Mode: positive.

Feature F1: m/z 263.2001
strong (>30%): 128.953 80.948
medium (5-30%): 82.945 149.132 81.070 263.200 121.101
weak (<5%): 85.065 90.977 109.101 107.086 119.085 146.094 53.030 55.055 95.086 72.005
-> Tentative composition C17H27O2+. This spectrum alone may not be enough to confirm it. Much of the strong signal is not assigned to this ion. tR 4.0 min.

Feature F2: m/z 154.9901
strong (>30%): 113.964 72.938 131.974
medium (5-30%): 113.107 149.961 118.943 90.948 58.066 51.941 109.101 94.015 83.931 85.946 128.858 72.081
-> Likely inorganic or metal-containing ion. tR 4.0 min.

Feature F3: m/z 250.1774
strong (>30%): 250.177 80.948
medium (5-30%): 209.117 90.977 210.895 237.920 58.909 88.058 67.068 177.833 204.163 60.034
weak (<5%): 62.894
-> Ion formula C13H25NNaO2+; adduct and structure open. This ion alone may not settle the call. tR 3.9 min.

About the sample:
Sample origin: Homo sapiens
Acquired on: Q Exactive
Material: blood plasma
Dataset: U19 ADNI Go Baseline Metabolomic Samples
